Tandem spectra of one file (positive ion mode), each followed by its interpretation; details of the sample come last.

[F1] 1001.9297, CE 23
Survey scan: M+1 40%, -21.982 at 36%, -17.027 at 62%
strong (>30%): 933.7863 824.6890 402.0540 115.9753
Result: Best ion formula, uncertain: C64H122NO6+. What was isolated is the M+1 isotope of that ion. Eluted at 12.6 min.

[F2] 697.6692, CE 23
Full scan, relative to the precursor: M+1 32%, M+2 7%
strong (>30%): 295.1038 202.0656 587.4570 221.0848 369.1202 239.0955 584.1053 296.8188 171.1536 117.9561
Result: Best ion formula, uncertain: C47H86NO2+. What was isolated is the M+1 isotope of that ion. Eluted at 12.8 min.

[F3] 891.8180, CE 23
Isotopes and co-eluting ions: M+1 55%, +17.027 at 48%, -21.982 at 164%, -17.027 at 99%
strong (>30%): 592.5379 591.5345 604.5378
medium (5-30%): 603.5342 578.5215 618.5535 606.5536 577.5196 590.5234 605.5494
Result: The ion is C56H108NO6+. What was isolated is the M+1 isotope of that ion. Eluted at 12.5 min.

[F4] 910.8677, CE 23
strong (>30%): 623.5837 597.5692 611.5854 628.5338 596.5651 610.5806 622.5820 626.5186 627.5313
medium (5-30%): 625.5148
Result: Best ion formula, uncertain: C57H114NO6+. What was isolated is the M+2 isotope of that ion. The spectrum may be mixed. Eluted at 12.8 min.

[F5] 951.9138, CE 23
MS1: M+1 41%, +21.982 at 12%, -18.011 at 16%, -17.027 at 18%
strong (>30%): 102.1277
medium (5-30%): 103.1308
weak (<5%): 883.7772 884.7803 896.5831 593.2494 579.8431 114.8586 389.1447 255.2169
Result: Best ion formula, uncertain: C60H120NO6+. What was isolated is the M+1 isotope of that ion. Confidence 0.87. Eluted at 12.8 min.

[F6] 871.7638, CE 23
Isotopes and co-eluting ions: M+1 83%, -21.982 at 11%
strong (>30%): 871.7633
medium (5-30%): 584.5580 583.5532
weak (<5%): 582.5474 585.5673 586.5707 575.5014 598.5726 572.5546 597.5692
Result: Best ion formula, uncertain: C54H102NaO6+. What was isolated is the M+2 isotope of that ion. Eluted at 12.5 min.

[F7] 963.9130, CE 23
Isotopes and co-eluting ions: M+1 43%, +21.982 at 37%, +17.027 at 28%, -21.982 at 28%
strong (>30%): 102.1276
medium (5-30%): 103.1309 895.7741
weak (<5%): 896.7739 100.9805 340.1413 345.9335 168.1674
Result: Best ion formula, uncertain: C61H120NO6+. Class: Glycerolipids. What was isolated is the M+1 isotope of that ion. Confidence 0.81. Eluted at 12.6 min.

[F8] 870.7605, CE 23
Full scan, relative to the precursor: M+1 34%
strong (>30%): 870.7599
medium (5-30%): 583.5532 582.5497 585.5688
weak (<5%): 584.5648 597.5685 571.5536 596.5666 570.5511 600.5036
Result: The ion is C54H102NaO6+. What was isolated is the M+1 isotope of that ion. Eluted at 12.5 min.

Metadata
Organism or sample type: Homo sapiens
Acquired on: Thermo Orbitrap Exploris 240
Sample: treatment: mock infection; time: 24 hours post infection; strain: HFF-hTERT fibroblasts; material: cultured fibroblast cells; sample source: Primary human fibroblast cells (HFF); chromatography: Reversed phase; Phenomenex Kinetex C18 (100 x 2.1mm,2.6um)
Study: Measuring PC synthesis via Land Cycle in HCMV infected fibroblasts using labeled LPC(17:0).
